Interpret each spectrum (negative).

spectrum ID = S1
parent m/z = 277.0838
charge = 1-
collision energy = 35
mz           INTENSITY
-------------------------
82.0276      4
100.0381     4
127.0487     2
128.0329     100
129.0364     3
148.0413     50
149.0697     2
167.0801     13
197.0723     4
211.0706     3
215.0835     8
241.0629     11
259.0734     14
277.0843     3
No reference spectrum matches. Formula: undetermined. Neutral losses: H2O to 259.0734, 2 H2O to 241.0629, C5H7NO3 to 148.0413. Elutes at 6.8 min.

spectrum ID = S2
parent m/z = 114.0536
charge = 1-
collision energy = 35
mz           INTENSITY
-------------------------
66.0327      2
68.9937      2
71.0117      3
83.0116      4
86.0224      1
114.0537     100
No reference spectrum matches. Formula: undetermined. Neutral losses: C2H4 to 86.0224, CH5N to 83.0116. Elutes at 6.8 min.

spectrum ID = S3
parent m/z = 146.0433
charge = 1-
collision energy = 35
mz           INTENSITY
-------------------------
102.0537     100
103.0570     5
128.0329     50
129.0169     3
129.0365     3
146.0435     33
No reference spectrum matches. Formula: undetermined. Neutral losses: H2O to 128.0329, CO2 to 102.0537. Elutes at 6.8 min.

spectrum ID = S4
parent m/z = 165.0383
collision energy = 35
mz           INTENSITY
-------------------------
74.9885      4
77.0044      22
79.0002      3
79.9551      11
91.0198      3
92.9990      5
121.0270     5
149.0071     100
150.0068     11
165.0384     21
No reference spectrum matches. Candidate ion formulas, none certain: C9H9OS- 0.25. Elutes at 6.8 min.

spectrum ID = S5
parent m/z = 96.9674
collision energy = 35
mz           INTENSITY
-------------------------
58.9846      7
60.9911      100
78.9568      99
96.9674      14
Reads as inorganic or metal-containing ion. Elutes at 6.9 min.

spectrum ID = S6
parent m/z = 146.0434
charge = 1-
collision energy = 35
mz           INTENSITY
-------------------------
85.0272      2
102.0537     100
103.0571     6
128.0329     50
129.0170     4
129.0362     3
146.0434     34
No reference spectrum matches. Formula: undetermined. Neutral losses: H2O to 128.0329, CO2 to 102.0537. Elutes at 7.0 min.

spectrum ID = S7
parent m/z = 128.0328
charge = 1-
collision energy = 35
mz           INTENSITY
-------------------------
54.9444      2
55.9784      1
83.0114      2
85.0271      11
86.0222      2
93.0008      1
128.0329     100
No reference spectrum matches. Formula: undetermined. Neutral losses: C2H2O to 86.0222, HNCO to 85.0271, CH3NO to 83.0114. Elutes at 7.0 min.

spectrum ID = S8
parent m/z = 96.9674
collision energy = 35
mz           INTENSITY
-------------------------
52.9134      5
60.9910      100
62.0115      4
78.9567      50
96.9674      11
Reads as inorganic or metal-containing ion. This scan alone may not settle the call. Elutes at 7.1 min.

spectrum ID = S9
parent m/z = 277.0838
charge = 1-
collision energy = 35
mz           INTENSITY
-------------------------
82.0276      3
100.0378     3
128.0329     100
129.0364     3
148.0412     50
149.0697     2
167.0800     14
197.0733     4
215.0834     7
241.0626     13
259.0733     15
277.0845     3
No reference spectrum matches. Formula: undetermined. Neutral losses: H2O to 259.0733, 2 H2O to 241.0626, C5H7NO3 to 148.0412. Elutes at 7.1 min.

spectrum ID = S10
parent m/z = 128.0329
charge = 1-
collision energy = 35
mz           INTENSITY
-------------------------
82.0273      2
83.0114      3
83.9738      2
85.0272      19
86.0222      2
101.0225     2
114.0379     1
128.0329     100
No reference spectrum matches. Formula: undetermined. Neutral losses: HCN to 101.0225, HNCO to 85.0272, CH3NO to 83.0114. Elutes at 7.1 min.

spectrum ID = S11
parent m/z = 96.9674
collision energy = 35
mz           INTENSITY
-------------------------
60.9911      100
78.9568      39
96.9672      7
Reads as inorganic or metal-containing ion. This scan alone may not settle the call. Elutes at 7.3 min.

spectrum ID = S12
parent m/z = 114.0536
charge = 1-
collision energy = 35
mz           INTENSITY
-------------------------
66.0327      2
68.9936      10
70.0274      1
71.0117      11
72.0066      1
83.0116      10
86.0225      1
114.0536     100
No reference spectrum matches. Formula: undetermined. Neutral losses: C2H4 to 86.0225, CH5N to 83.0116. Elutes at 7.3 min.

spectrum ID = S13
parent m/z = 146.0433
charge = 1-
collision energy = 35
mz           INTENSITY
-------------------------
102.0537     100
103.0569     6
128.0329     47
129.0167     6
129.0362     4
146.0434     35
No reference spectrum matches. Formula: undetermined. Neutral losses: H2O to 128.0329, CO2 to 102.0537. Elutes at 7.3 min.

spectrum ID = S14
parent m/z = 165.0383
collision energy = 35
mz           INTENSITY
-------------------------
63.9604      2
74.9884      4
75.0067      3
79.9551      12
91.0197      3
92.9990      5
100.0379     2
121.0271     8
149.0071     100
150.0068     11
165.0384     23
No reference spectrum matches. Candidate ion formulas, none certain: C9H9OS- 0.21. Elutes at 7.4 min.

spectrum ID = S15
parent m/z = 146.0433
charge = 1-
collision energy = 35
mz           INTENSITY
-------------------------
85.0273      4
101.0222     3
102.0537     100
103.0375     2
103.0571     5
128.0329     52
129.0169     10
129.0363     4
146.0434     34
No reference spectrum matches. Formula: undetermined. Neutral losses: H2O to 128.0329, CO2 to 102.0537. Elutes at 7.4 min.

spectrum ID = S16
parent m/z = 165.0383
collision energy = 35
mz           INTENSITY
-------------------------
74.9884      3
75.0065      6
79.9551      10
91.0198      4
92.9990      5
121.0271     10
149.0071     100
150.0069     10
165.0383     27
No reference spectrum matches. Candidate ion formulas, none certain: C9H9OS- 0.60. Top candidate: [M-H]- of C9H10OS. Elutes at 7.5 min.

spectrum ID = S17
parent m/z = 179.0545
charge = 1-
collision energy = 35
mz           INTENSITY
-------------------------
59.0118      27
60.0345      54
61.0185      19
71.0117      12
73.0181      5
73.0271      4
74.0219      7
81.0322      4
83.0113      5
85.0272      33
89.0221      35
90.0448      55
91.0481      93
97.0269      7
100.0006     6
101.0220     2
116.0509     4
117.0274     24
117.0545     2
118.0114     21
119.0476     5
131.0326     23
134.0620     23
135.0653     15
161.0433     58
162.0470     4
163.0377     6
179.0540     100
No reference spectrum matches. Formula: undetermined. Neutral losses: H2O to 161.0433, CO2 to 135.0653. Elutes at 7.5 min.

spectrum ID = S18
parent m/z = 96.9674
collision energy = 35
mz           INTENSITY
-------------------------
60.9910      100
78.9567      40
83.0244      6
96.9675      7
Reads as inorganic or metal-containing ion. This scan alone may not settle the call. Elutes at 7.6 min.

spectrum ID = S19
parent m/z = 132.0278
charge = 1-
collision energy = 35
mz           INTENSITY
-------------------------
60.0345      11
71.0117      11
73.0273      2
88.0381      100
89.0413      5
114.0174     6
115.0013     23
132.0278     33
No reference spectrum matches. Formula: undetermined. Neutral losses: NH3 to 115.0013, CO2 to 88.0381. Elutes at 7.6 min.

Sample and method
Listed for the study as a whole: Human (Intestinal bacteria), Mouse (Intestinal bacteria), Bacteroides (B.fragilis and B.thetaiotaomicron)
Acquired on: Thermo Q-Exactive HF
Study design: Stable isotope-resolved metabolomics of polyamine biosynthesis by gut microbes. Fecal microbes from healthy humans and mice, and single Bacteroides strains, were incubated anaerobically with 13C-labelled inulin. Human and mouse microbiomes are compared.
Run details: method: HILIC-HRMS; time: 24 h; material: microbial cells; treatment: 13C-labelled inulin tracer
Dataset: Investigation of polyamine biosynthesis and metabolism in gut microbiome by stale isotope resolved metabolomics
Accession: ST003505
